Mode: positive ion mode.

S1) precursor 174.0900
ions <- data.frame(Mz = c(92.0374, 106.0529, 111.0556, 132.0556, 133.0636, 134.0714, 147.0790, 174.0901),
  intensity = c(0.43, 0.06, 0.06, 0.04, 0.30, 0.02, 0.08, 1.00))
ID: Precursor loses HCN to 147.0790. Small ions: 132.0556 C7H6N3+. Formula: undetermined. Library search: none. RT = 9.4 min

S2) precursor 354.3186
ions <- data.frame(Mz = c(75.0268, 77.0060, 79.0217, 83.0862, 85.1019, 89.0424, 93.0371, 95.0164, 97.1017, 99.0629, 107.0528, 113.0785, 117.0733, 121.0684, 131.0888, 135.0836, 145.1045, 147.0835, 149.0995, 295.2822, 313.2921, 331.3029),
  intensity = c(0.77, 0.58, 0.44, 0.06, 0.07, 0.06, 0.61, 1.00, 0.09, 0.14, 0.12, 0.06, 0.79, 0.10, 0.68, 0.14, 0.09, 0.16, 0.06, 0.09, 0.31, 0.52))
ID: Small ions: 97.1017 C7H13+, 85.1019 C6H13+, 83.0862 C6H11+. Formula: undetermined. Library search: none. RT = 9.5 min

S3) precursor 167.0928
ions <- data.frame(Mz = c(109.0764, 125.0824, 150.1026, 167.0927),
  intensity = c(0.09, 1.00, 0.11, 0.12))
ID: Precursor loses C2H2O to 125.0824. Small ions: 125.0824 C5H9N4+, 109.0764 C6H9N2+. Formula: undetermined. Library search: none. RT = 9.5 min

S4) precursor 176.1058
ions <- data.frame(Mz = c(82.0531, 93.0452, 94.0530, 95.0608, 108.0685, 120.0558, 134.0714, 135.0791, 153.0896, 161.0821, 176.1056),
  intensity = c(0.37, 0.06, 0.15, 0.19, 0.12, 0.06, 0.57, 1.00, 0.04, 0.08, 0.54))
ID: Formula: undetermined. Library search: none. RT = 9.6 min

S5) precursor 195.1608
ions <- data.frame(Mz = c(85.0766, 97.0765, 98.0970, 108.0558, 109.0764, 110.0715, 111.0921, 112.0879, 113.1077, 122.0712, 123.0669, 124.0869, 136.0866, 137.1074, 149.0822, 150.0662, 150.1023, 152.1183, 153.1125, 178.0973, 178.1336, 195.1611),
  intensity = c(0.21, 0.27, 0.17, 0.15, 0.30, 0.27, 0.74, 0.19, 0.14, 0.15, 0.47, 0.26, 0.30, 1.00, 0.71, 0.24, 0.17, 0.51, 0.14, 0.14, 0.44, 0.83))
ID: C10H19N4+; most likely C10H18N4 as [M+H]+. No structure assigned. RT = 9.7 min.
Peaks: 85.0766: C4H9N2+ | 97.0765: C5H9N2+ | 98.0970: C6H12N+ | 108.0558: C5H6N3+ | 109.0764: C6H9N2+ | 110.0715: C5H8N3+ | 111.0921: C6H11N2+ | 112.0879: C5H10N3+ | 113.1077: C6H13N2+ | 123.0669: C5H7N4+ | 137.1074: C8H13N2+ | 150.1023: C8H12N3+ | 152.1183: C8H14N3+ | 178.1336: C10H16N3+ | 195.1611: precursor

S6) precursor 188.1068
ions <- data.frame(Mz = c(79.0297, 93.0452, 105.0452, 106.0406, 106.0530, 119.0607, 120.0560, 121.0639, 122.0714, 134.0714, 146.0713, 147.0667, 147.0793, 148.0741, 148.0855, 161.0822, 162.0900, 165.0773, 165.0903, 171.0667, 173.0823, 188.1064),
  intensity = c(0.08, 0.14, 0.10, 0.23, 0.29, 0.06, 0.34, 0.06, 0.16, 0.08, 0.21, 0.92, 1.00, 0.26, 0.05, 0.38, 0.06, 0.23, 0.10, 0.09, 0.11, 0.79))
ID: Small ions: 173.0823 C9H9N4+, 161.0822 C8H9N4+, 147.0667 C7H7N4+, 146.0713 C8H8N3+, 119.0607 C7H7N2+. Formula: undetermined. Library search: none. RT = 9.7 min

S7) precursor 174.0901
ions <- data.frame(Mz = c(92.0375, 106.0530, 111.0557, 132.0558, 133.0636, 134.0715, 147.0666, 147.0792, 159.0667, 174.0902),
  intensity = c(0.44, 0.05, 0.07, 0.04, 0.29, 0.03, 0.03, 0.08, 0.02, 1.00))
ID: Precursor loses HCN to 147.0792. Small ions: 147.0666 C7H7N4+, 132.0558 C7H6N3+. Formula: undetermined. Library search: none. RT = 9.7 min

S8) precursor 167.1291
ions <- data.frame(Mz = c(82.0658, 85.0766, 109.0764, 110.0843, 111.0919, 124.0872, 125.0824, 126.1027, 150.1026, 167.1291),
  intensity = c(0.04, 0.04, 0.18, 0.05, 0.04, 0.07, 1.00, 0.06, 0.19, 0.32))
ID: Precursor loses NH3 to 150.1026, C3H6 to 125.0824. Small ions: 150.1026 C8H12N3+, 126.1027 C6H12N3+, 125.0824 C5H9N4+, 109.0764 C6H9N2+. Formula: undetermined. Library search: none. RT = 9.8 min

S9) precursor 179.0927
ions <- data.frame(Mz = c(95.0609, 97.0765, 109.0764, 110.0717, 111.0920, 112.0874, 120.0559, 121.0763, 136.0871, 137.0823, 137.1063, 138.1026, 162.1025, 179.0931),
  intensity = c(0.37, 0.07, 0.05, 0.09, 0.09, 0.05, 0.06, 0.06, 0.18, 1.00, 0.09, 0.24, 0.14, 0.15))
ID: Small ions: 121.0763 C7H9N2+, 111.0920 C6H11N2+, 110.0717 C5H8N3+, 109.0764 C6H9N2+, 97.0765 C5H9N2+, 95.0609 C5H7N2+. Formula: undetermined. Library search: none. RT = 9.8 min

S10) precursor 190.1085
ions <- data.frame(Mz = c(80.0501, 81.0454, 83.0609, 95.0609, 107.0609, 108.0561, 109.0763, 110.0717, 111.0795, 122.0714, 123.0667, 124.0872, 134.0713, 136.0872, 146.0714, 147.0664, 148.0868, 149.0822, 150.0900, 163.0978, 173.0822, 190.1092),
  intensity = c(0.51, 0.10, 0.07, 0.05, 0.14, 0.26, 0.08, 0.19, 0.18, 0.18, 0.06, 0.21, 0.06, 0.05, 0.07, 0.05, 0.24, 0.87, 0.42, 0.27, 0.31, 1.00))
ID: Precursor loses NH3 to 173.0822, HCN to 163.0978. Small ions: 173.0822 C9H9N4+, 149.0822 C7H9N4+, 146.0714 C8H8N3+, 123.0667 C5H7N4+, 110.0717 C5H8N3+, 109.0763 C6H9N2+, 108.0561 C5H6N3+, 107.0609 C6H7N2+, 95.0609 C5H7N2+, 83.0609 C4H7N2+, 81.0454 C4H5N2+. Commonly read as 110.0717 (histidine immonium), though other structures fit. Formula: undetermined. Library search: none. RT = 9.8 min

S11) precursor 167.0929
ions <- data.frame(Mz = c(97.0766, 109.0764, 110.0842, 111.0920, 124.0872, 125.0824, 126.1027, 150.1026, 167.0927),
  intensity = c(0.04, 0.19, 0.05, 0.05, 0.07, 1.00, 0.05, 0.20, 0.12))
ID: Precursor loses C2H2O to 125.0824. Small ions: 125.0824 C5H9N4+, 109.0764 C6H9N2+. Formula: undetermined. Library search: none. RT = 9.9 min

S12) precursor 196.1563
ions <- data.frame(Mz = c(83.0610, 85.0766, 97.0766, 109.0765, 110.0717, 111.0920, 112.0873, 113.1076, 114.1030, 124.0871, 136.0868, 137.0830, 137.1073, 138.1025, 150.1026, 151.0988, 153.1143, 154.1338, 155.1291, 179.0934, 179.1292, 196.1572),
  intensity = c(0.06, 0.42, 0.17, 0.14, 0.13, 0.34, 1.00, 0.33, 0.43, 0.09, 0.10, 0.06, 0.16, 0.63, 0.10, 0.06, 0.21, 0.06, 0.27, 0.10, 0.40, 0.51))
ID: Best ion formula, uncertain: C9H18N5+. RT = 9.9 min.
Peaks: 83.0610: C4H7N2+ | 85.0766: C4H9N2+ | 97.0766: C5H9N2+ | 109.0765: C6H9N2+ | 110.0717: C5H8N3+ | 111.0920: C6H11N2+ | 112.0873: C5H10N3+ | 113.1076: C6H13N2+ | 114.1030: C5H12N3+ | 137.1073: C8H13N2+ | 138.1025: C7H12N3+ | 150.1026: C8H12N3+ | 151.0988: C7H11N4+ | 153.1143: C7H13N4+ | 154.1338: C8H16N3+ | 155.1291: C7H15N4+ | 179.1292: C9H15N4+ | 196.1572: precursor

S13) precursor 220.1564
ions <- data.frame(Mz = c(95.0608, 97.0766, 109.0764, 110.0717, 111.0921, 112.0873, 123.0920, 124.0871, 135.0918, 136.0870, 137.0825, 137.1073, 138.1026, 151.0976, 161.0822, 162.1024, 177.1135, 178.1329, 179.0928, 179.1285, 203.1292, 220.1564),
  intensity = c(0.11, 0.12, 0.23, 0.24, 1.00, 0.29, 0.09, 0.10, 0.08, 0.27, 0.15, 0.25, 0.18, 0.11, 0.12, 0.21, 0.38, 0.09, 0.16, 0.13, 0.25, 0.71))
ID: Best ion formula, uncertain: C11H18N5+. Another ion of the same compound would help confirm this. RT = 10.0 min.
Peaks: 95.0608: C5H7N2+ | 97.0766: C5H9N2+ | 109.0764: C6H9N2+ | 110.0717: C5H8N3+ | 111.0921: C6H11N2+ | 112.0873: C5H10N3+ | 123.0920: C7H11N2+ | 135.0918: C8H11N2+ | 137.1073: C8H13N2+ | 138.1026: C7H12N3+ | 151.0976: C7H11N4+ | 161.0822: C8H9N4+ | 162.1024: C9H12N3+ | 203.1292: C11H15N4+ | 220.1564: precursor

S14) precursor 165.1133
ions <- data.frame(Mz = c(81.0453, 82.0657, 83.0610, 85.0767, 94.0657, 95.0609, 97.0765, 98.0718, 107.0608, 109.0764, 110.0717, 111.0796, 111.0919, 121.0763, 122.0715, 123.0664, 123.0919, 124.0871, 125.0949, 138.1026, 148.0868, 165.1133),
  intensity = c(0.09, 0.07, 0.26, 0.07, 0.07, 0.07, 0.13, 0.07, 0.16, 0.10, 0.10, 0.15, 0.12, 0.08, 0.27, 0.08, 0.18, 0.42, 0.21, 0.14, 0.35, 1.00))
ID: Possibly a dimer of the ion at 83.0610. Precursor loses NH3 to 148.0868, HCN to 138.1026, C3H6 to 123.0664. Small ions: 138.1026 C7H12N3+, 123.0919 C7H11N2+, 123.0664 C5H7N4+, 121.0763 C7H9N2+, 111.0919 C6H11N2+, 110.0717 C5H8N3+, 109.0764 C6H9N2+, 107.0608 C6H7N2+, 98.0718 C4H8N3+, 97.0765 C5H9N2+, 95.0609 C5H7N2+, 94.0657 C6H8N+, 85.0767 C4H9N2+, 83.0610 C4H7N2+, 82.0657 C5H8N+, 81.0453 C4H5N2+. Commonly read as 110.0717 (histidine immonium), though other structures fit. Formula: undetermined. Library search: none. RT = 10.0 min

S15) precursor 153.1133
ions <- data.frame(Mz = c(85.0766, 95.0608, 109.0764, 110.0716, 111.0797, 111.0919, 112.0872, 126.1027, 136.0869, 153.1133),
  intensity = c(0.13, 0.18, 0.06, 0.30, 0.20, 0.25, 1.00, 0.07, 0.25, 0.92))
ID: Small ions: 126.1027 C6H12N3+, 112.0872 C5H10N3+, 111.0919 C6H11N2+, 110.0716 C5H8N3+, 109.0764 C6H9N2+, 95.0608 C5H7N2+, 85.0766 C4H9N2+. Commonly read as 110.0716 (histidine immonium), though other structures fit. Formula: undetermined. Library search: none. RT = 10.0 min

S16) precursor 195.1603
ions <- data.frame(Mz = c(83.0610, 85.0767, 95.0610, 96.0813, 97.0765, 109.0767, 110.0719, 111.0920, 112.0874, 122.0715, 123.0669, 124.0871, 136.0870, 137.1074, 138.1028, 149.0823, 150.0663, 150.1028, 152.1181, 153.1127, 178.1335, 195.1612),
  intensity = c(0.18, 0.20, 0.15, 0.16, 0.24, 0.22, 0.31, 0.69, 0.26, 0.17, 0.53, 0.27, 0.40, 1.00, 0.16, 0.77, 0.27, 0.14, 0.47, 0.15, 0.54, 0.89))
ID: C10H19N4+; most likely C10H18N4 as [M+H]+. No structure assigned. RT = 10.0 min.
Peaks: 83.0610: C4H7N2+ | 85.0767: C4H9N2+ | 95.0610: C5H7N2+ | 96.0813: C6H10N+ | 97.0765: C5H9N2+ | 109.0767: C6H9N2+ | 110.0719: C5H8N3+ | 111.0920: C6H11N2+ | 112.0874: C5H10N3+ | 123.0669: C5H7N4+ | 137.1074: C8H13N2+ | 138.1028: C7H12N3+ | 150.1028: C8H12N3+ | 152.1181: C8H14N3+ | 178.1335: C10H16N3+ | 195.1612: precursor

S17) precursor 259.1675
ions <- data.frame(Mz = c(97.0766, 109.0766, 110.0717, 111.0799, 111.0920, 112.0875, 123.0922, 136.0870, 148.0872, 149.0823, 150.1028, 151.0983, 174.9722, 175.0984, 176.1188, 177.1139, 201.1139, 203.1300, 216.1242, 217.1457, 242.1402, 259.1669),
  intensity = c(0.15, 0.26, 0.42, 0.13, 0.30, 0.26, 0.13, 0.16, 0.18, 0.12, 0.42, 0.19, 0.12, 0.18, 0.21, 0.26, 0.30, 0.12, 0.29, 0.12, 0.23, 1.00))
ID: Best ion formula, uncertain: C13H19N6+. Another ion of the same compound would help confirm this. RT = 10.1 min.
Peaks: 97.0766: C5H9N2+ | 109.0766: C6H9N2+ | 110.0717: C5H8N3+ | 111.0920: C6H11N2+ | 112.0875: C5H10N3+ | 123.0922: C7H11N2+ | 148.0872: C8H10N3+ | 149.0823: C7H9N4+ | 150.1028: C8H12N3+ | 151.0983: C7H11N4+ | 175.0984: C9H11N4+ | 176.1188: C10H14N3+ | 201.1139: C11H13N4+ | 203.1300: C11H15N4+ | 216.1242: C11H14N5+ | 217.1457: C12H17N4+ | 242.1402: C13H16N5+ | 259.1669: precursor

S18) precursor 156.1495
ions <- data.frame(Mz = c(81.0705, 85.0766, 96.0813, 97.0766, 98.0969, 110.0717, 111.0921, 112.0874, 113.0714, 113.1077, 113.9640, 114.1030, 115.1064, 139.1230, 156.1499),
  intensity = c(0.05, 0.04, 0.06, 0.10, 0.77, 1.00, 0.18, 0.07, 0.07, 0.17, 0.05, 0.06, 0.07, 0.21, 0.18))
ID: C8H18N3+; most likely C8H17N3 as [M+H]+. No structure assigned. RT = 10.1 min.
Peaks: 81.0705: C6H9+ | 85.0766: C4H9N2+ | 96.0813: C6H10N+ | 97.0766: C5H9N2+ | 98.0969: C6H12N+ | 111.0921: C6H11N2+ | 112.0874: C5H10N3+ | 113.1077: C6H13N2+ | 114.1030: C5H12N3+ | 139.1230: C8H15N2+ | 156.1499: precursor

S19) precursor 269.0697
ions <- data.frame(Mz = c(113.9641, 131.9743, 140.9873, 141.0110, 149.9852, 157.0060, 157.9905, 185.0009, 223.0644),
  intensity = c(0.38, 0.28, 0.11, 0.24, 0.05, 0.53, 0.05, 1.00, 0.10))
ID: Likely calcium adduct ion: CaC9H18O5Na+. RT = 10.1 min

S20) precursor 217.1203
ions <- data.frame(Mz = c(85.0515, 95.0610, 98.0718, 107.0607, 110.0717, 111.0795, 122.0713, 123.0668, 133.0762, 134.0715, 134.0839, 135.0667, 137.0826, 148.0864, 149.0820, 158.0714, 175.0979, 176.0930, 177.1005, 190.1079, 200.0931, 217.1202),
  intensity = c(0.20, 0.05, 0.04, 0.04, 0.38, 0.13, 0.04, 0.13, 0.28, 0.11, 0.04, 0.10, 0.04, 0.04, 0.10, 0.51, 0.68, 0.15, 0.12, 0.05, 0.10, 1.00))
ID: C10H13N6+; most likely C10H12N6 as [M+H]+. No structure assigned. RT = 10.1 min.
Peaks: 95.0610: C5H7N2+ | 98.0718: C4H8N3+ | 107.0607: C6H7N2+ | 110.0717: C5H8N3+ | 123.0668: C5H7N4+ | 133.0762: C8H9N2+ | 135.0667: C6H7N4+ | 149.0820: C7H9N4+ | 158.0714: C9H8N3+ | 175.0979: C9H11N4+ | 176.0930: C8H10N5+ | 200.0931: C10H10N5+ | 217.1202: precursor

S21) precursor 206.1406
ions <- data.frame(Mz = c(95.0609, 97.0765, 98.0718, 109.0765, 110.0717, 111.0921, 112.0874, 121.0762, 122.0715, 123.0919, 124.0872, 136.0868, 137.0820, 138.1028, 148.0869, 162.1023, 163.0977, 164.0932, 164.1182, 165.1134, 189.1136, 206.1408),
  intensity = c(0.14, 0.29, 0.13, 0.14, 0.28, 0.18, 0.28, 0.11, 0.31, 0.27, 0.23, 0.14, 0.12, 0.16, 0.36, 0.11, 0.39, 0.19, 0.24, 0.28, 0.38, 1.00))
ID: Best ion formula, uncertain: C10H16N5+. A better scan would help confirm this. RT = 10.1 min.
Peaks: 95.0609: C5H7N2+ | 97.0765: C5H9N2+ | 98.0718: C4H8N3+ | 109.0765: C6H9N2+ | 110.0717: C5H8N3+ | 111.0921: C6H11N2+ | 112.0874: C5H10N3+ | 121.0762: C7H9N2+ | 123.0919: C7H11N2+ | 138.1028: C7H12N3+ | 148.0869: C8H10N3+ | 162.1023: C9H12N3+ | 163.0977: C8H11N4+ | 164.0932: C7H10N5+ | 164.1182: C9H14N3+ | 165.1134: C8H13N4+ | 189.1136: C10H13N4+ | 206.1408: precursor

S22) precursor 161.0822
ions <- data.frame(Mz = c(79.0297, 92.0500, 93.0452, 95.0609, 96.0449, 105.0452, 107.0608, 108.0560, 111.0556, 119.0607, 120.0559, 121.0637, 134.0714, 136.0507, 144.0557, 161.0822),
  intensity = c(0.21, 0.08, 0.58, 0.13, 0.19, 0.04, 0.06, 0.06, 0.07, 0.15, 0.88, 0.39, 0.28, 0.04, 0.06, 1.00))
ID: Small ions: 144.0557 C8H6N3+, 119.0607 C7H7N2+, 108.0560 C5H6N3+, 107.0608 C6H7N2+, 96.0449 C5H6NO+, 95.0609 C5H7N2+, 93.0452 C5H5N2+, 92.0500 C6H6N+, 79.0297 C4H3N2+. Formula: undetermined. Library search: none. RT = 10.1 min

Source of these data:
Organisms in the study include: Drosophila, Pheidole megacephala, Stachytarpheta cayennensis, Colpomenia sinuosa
Acquired on: Q Exactive
Method: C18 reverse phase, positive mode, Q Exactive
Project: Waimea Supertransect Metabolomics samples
